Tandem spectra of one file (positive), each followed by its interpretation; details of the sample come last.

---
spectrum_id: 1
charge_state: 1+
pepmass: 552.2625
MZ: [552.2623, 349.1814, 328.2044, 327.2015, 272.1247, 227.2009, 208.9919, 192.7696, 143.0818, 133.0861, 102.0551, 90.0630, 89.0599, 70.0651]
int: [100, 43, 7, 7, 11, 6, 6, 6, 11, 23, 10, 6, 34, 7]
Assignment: Ion formula probably C23H39N5NaO9+. Another ion of the same compound would help confirm this. Estimated probability 0.87. Observed at 109 s.
Peak formulas, by exact mass: 552.2623 = C23H39N5NaO9+ precursor; 227.2009 = C14H27O2+; 143.0818 = C6H11N2O2+; 102.0551 = C4H8NO2+; 89.0599 = C4H9O2+; 70.0651 = C4H8N+

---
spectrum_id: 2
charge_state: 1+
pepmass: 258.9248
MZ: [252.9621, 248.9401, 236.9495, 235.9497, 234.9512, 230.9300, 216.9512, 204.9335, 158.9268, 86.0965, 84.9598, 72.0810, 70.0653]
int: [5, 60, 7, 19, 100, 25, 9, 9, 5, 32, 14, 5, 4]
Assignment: Likely inorganic or metal-containing ion. Estimated probability 0.80. Observed at 110 s.

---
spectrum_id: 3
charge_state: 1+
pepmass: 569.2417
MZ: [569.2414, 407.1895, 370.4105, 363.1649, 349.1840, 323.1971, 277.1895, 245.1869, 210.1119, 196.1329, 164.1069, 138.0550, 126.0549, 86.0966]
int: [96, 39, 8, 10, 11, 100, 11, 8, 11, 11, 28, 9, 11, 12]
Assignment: Ion formula probably C23H38N4NaO11+. Another ion of the same compound would help confirm this. Estimated probability 0.67. Observed at 110 s.
Peak formulas, by exact mass: 569.2414 = C23H38N4NaO11+ precursor; 407.1895 = C17H28N4NaO6+; 277.1895 = C14H26N2NaO2+; 210.1119 = C11H16NO3+; 196.1329 = C11H18NO2+; 164.1069 = C10H14NO+; 138.0550 = C7H8NO2+; 126.0549 = C6H8NO2+; 86.0966 = C5H12N+

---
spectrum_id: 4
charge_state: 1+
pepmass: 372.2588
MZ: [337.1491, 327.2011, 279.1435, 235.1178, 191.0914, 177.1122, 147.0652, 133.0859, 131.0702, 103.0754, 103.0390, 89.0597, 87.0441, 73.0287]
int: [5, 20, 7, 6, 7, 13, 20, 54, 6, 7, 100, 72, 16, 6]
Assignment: C16H38NO8+; most likely C16H34O8 as [M+NH4]+. No structure assigned. Estimated probability 0.83. Observed at 112 s.
Peak formulas, by exact mass: 327.2011 = C14H31O8+; 191.0914 = C8H15O5+; 177.1122 = C8H17O4+; 147.0652 = C6H11O4+; 131.0702 = C6H11O3+; 103.0754 = C5H11O2+; 103.0390 = C4H7O3+; 89.0597 = C4H9O2+; 87.0441 = C4H7O2+; 73.0287 = C3H5O2+
Chance of each structure for C16H34O8 [M+NH4]+: CCOCCOCCOCCOCCOCCOCCOCCO (13%); something else (87%)

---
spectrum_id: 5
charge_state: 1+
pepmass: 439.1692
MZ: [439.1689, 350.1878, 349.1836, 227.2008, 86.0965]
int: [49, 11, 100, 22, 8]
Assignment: Ion formula probably C16H33NaO10P+. Another ion of the same compound would help confirm this. Observed at 112 s.

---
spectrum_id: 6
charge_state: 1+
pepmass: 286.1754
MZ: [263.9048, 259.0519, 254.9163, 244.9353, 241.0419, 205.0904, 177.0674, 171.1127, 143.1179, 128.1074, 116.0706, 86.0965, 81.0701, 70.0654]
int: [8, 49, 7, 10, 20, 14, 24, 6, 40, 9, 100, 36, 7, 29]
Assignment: C13H24N3O4+; most likely C13H23N3O4 as [M+H]+. No structure assigned. Likely class: Carboxylic acids and derivatives. Estimated probability 0.86. Observed at 112 s.
Peak formulas, by exact mass: 171.1127 = C8H15N2O2+; 143.1179 = C7H15N2O+; 128.1074 = C7H14NO+; 116.0706 = C5H10NO2+; 86.0965 = C5H12N+; 81.0701 = C6H9+; 70.0654 = C4H8N+
Chance of each structure for C13H23N3O4 [M+H]+: CC(C)CC(N)C(=O)NCC(=O)N1CCCC1C(=O)O (15%); Ile-Gly-Pro, CCC(C)C(N)C(=O)NCC(=O)N1CCCC1C(=O)O (11%); Gly-Leu-Pro, CC(C)CC(NC(=O)CN)C(=O)N1CCCC1C(=O)O (11%); Gly-Ile-Pro, CCC(C)C(NC(=O)CN)C(=O)N1CCCC1C(=O)O (10%); Ala-Val-Pro, CC(N)C(=O)NC(C(=O)N1CCCC1C(=O)O)C(C)C (5%); something else (48%)

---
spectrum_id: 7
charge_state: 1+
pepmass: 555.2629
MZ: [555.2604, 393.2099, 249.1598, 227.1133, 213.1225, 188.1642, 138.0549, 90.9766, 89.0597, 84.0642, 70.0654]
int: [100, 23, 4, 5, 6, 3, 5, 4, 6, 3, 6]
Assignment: Losses from the precursor: C6H10O5 to 393.2099. By mass alone: 138.0549 C7H8NO2+, 89.0597 C4H9O2+, 70.0654 C4H8N+. Commonly read as 89.0597 (polyethylene glycol unit), 70.0654 (proline immonium), though other structures fit. No confident formula. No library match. Observed at 115 s.

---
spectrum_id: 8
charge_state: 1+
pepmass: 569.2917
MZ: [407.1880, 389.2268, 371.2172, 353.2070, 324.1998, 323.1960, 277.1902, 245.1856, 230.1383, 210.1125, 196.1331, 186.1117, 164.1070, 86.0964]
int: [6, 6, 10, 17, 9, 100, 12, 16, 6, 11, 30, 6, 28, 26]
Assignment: Losses from the precursor: C12H20O10 to 245.1856. By mass alone: 164.1070 C10H14NO+, 86.0964 C5H12N+. Commonly read as 86.0964 (leucine or isoleucine immonium), though other structures fit. No confident formula. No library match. Observed at 117 s.

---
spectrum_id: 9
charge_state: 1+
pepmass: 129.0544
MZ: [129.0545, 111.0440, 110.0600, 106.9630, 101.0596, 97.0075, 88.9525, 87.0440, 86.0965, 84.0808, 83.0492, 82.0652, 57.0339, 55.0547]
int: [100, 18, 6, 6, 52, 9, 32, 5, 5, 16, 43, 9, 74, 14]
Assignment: Losses from the precursor: H2O to 111.0440, CO to 101.0596, CH2O2 to 83.0492, C2H2O3 to 55.0547. By mass alone: 111.0440 C6H7O2+, 101.0596 C5H9O2+, 87.0440 C4H7O2+, 83.0492 C5H7O+, 57.0339 C3H5O+, 55.0547 C4H7+. No confident formula. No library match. Observed at 118 s.

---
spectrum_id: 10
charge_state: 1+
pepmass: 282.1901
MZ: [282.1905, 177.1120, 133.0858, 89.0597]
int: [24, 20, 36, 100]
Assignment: [M+NH4]+ of C12H24O6, probably 18-Crown-6, C1COCCOCCOCCOCCOCCO1. Likely class: Organooxygen compounds. Estimated probability 0.79. Observed at 122 s.
Peak formulas, by exact mass: 282.1905 = C12H28NO6+ precursor; 177.1120 = C8H17O4+; 89.0597 = C4H9O2+
Chance of each structure for C12H24O6 [M+NH4]+: 18-Crown-6, C1COCCOCCOCCOCCOCCO1 (79%); something else (21%)

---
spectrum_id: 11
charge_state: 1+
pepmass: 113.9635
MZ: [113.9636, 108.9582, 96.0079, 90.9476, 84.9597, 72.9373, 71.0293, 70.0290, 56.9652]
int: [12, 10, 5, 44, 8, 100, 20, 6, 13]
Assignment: Probably not a sample metabolite as such: iron adduct ion, FeC2H4NO+. Estimated probability 0.97. Observed at 126 s.

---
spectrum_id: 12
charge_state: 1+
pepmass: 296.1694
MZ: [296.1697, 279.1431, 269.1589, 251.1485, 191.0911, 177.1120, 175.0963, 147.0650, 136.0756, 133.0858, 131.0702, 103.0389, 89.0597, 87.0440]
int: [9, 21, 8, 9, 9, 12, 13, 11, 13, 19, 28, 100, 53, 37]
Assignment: [M+NH4]+ of C12H22O7; best candidate, uncertain: 1,4,7,10,13,16-hexaoxacyclooctadecan-2-one, O=C1COCCOCCOCCOCCOCCO1. Estimated probability 0.65. Observed at 127 s.
Peak formulas, by exact mass: 296.1697 = C12H26NO7+ precursor; 279.1431 = C12H23O7+; 269.1589 = C11H25O7+; 251.1485 = C11H23O6+; 191.0911 = C8H15O5+; 177.1120 = C8H17O4+; 175.0963 = C8H15O4+; 147.0650 = C6H11O4+; 131.0702 = C6H11O3+; 103.0389 = C4H7O3+; 89.0597 = C4H9O2+; 87.0440 = C4H7O2+
Chance of each structure for C12H22O7 [M+NH4]+: 1,4,7,10,13,16-hexaoxacyclooctadecan-2-one, O=C1COCCOCCOCCOCCOCCO1 (65%); something else (35%)

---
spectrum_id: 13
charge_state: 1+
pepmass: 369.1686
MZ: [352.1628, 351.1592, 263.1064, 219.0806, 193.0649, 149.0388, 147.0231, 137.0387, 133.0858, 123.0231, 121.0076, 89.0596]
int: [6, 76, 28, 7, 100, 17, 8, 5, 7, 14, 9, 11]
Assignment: Losses from the precursor: H2O to 351.1592. Ranked ion formulas (unconfirmed): C22H25O5+ 0.84; C14H29N2O7S+ 0.11. Assuming C22H25O5+: fragment formulas: 351.1592 C22H23O4+, 263.1064 C18H15O2+, 219.0806 C16H11O+, 193.0649 C14H9O+. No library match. Observed at 127 s.

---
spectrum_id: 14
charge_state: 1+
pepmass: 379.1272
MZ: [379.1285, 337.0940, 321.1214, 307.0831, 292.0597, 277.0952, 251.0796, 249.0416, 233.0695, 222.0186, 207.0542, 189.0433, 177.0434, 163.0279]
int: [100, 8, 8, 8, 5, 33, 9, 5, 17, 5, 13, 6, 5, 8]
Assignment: Likely metal adduct ion. Estimated probability 0.53. Observed at 127 s.

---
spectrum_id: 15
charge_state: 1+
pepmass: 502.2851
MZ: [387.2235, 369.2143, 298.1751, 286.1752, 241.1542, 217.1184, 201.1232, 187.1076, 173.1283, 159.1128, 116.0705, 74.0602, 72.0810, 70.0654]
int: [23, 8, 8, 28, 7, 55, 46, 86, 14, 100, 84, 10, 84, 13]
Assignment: [M+H]+ of C22H39N5O8; a weak lead is CC(C)C(NC(=O)C(N)CO)C(=O)NC(C(=O)NC(C(=O)N1CCCC1C(=O)O)C(C)O)C(C)C or something close to it. Likely class: Carboxylic acids and derivatives. Estimated probability 0.51. Observed at 129 s.
Peak formulas, by exact mass: 387.2235 = C17H31N4O6+; 298.1751 = C14H24N3O4+; 286.1752 = C13H24N3O4+; 241.1542 = C12H21N2O3+; 217.1184 = C9H17N2O4+; 201.1232 = C9H17N2O3+; 187.1076 = C8H15N2O3+; 173.1283 = C8H17N2O2+; 159.1128 = C7H15N2O2+; 116.0705 = C5H10NO2+; 74.0602 = C3H8NO+; 72.0810 = C4H10N+; 70.0654 = C4H8N+
Chance of each structure for C22H39N5O8 [M+H]+: CC(C)C(NC(=O)C(N)CO)C(=O)NC(C(=O)NC(C(=O)N1CCCC1C(=O)O)C(C)O)C(C)C (16%); something else (84%)

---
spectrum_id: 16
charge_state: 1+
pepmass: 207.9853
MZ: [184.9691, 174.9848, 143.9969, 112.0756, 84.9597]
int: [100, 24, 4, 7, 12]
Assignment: Likely inorganic or metal-containing ion. Estimated probability 0.80. Observed at 129 s.

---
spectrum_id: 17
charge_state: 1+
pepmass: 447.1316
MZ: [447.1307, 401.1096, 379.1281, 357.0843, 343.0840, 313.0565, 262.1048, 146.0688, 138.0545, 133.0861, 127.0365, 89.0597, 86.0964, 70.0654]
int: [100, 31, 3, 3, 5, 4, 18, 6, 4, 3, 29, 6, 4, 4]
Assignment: Ion formula probably C18H24N4NaO6S+. Another ion of the same compound would help confirm this. Estimated probability 0.54. Observed at 129 s.
Peak formulas, by exact mass: 447.1307 = C18H24N4NaO6S+ precursor; 379.1281 = C16H24N2NaO5S+; 357.0843 = C11H18N4NaO6S+; 343.0840 = C14H16N4NaO3S+; 313.0565 = C9H14N4NaO5S+; 262.1048 = C12H17NNaO4+; 146.0688 = C6H9N3Na+; 138.0545 = C7H8NO2+; 127.0365 = C4H8NaO3+; 89.0597 = C4H9O2+; 86.0964 = C5H12N+; 70.0654 = C4H8N+

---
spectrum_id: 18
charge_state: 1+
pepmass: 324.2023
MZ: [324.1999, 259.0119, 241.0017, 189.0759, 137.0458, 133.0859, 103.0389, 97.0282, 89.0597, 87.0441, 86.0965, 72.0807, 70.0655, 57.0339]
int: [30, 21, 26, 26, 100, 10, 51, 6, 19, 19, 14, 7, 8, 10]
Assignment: By mass alone: 137.0458 C5H5N4O+, 103.0389 C4H7O3+, 97.0282 C5H5O2+, 89.0597 C4H9O2+, 87.0441 C4H7O2+, 86.0965 C5H12N+, 72.0807 C4H10N+, 70.0655 C4H8N+, 57.0339 C3H5O+. Commonly read as 89.0597 (polyethylene glycol unit), though other structures fit. No confident formula. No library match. Observed at 130 s.

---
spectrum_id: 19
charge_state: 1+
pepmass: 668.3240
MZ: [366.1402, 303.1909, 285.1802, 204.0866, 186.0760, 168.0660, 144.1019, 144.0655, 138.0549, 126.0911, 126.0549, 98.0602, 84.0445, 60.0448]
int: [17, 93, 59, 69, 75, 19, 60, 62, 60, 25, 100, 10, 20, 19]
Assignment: By mass alone: 168.0660 C8H10NO3+, 144.1019 C7H14NO2+, 144.0655 C6H10NO3+, 138.0549 C7H8NO2+, 126.0911 C7H12NO+, 126.0549 C6H8NO2+, 98.0602 C5H8NO+, 84.0445 C4H6NO+, 60.0448 C2H6NO+. Commonly read as 84.0445 (glutamate or glutamine fragment), though other structures fit. No confident formula. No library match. Observed at 131 s.

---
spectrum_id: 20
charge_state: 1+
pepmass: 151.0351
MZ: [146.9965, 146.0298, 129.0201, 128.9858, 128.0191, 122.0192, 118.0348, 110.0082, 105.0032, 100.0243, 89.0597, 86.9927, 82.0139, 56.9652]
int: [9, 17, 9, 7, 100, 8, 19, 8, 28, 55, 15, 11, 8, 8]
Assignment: Probably not a sample metabolite as such: magnesium adduct ion, MgC5H7N2O2+. This scan alone may not settle the call. Estimated probability 0.77. Observed at 131 s.

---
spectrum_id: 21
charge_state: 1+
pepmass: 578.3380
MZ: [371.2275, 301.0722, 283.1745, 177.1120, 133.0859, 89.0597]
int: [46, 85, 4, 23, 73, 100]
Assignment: C28H45N6O7+; most likely C28H44N6O7 as [M+H]+. No structure assigned. The selected precursor is its M+1 isotope peak. Estimated probability 0.81. Observed at 132 s.

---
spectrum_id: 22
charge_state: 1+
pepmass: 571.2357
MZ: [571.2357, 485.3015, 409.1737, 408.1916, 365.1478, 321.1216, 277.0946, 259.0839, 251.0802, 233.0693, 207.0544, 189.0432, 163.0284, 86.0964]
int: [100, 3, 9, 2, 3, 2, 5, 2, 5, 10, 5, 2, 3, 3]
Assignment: By mass alone: 86.0964 C5H12N+. Commonly read as 86.0964 (leucine or isoleucine immonium), though other structures fit. No confident formula. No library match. Observed at 133 s.

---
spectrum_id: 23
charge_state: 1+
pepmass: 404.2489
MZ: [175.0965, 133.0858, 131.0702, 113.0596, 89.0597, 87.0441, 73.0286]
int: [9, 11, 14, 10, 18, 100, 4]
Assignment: Ion formula probably C16H38NO10+. Another ion of the same compound would help confirm this. Estimated probability 0.86. Observed at 133 s.
Peak formulas, by exact mass: 175.0965 = C8H15O4+; 131.0702 = C6H11O3+; 113.0596 = C6H9O2+; 89.0597 = C4H9O2+; 87.0441 = C4H7O2+; 73.0286 = C3H5O2+

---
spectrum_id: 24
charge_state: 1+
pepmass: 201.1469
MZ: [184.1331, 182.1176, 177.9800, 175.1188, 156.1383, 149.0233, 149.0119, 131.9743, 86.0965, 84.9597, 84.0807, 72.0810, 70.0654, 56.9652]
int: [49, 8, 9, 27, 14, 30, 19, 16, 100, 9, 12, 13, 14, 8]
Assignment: By mass alone: 156.1383 C9H18NO+. No confident formula. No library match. Observed at 134 s.

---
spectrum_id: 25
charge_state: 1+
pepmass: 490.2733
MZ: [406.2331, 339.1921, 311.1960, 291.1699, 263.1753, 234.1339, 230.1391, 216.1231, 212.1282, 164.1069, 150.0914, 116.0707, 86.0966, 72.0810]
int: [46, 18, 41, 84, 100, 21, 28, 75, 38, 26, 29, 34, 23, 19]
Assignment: Ion formula probably C22H40N3O9+. This scan alone may not settle the call. Estimated probability 0.60. Observed at 134 s.
Peak formulas, by exact mass: 406.2331 = C21H32N3O5+; 339.1921 = C17H27N2O5+; 311.1960 = C16H27N2O4+; 263.1753 = C15H23N2O2+; 234.1339 = C10H20NO5+; 230.1391 = C11H20NO4+; 216.1231 = C10H18NO4+; 212.1282 = C11H18NO3+; 164.1069 = C10H14NO+; 150.0914 = C9H12NO+; 116.0707 = C5H10NO2+; 86.0966 = C5H12N+; 72.0810 = C4H10N+

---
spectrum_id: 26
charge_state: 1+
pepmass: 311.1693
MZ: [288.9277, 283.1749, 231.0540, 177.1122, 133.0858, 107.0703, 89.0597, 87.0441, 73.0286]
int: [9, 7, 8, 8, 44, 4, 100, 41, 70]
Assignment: [M+H]+ of C13H26O8; best candidate, uncertain: O=COCCOCCOCCOCCOCCOCCO. Likely class: Carboxylic acids and derivatives. Estimated probability 0.70. Observed at 135 s.
Peak formulas, by exact mass: 283.1749 = C12H27O7+; 177.1122 = C8H17O4+; 107.0703 = C4H11O3+; 89.0597 = C4H9O2+; 87.0441 = C4H7O2+; 73.0286 = C3H5O2+
Chance of each structure for C13H26O8 [M+H]+: O=COCCOCCOCCOCCOCCOCCO (70%); O=C(O)CCOCCOCCOCCOCCOCCO (3%); something else (27%)

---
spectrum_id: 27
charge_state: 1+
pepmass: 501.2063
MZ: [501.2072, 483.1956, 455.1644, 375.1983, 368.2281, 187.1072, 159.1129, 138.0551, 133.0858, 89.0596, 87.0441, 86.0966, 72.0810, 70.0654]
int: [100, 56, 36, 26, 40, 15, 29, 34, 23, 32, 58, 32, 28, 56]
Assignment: Losses from the precursor: H2O to 483.1956, C2H6O to 455.1644. Ranked ion formulas (unconfirmed): C22H33N2O11+ 0.64; C21H30N6NaO7+ 0.12; C26H33N2O6S+ 0.11. Assuming C22H33N2O11+: assigned ions: 483.1956 C22H31N2O10+, 455.1644 C20H27N2O10+, 187.1072 C8H15N2O3+, 159.1129 C7H15N2O2+, 138.0551 C7H8NO2+, 89.0596 C4H9O2+, 87.0441 C4H7O2+, 86.0966 C5H12N+, 72.0810 C4H10N+, 70.0654 C4H8N+. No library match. Observed at 136 s.

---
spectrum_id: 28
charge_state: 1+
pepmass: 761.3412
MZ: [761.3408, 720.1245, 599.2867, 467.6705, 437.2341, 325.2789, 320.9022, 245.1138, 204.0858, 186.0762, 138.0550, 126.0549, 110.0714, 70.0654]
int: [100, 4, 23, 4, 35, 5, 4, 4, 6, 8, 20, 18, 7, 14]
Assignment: Losses from the precursor: C6H10O5 to 599.2867, C12H20O10 to 437.2341. By mass alone: 138.0550 C7H8NO2+, 126.0549 C6H8NO2+, 110.0714 C5H8N3+, 70.0654 C4H8N+. Commonly read as 110.0714 (histidine immonium), 70.0654 (proline immonium), though other structures fit. No confident formula. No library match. Observed at 136 s.

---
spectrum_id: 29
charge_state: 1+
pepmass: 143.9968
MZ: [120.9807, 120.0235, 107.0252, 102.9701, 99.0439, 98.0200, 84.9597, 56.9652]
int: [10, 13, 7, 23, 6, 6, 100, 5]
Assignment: Likely inorganic or metal-containing ion. Estimated probability 0.80. Observed at 137 s.

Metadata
Sample origin: Homo sapiens
Instrument: Q Exactive
Study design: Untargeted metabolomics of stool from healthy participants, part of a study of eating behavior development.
Material: stool
Extract: ethanol-water (9:1)
Method: C18 RP-UHPLC, Q Exactive, positive mode
Clinical group: healthy
Study: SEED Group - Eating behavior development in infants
Tags: Metabolomics
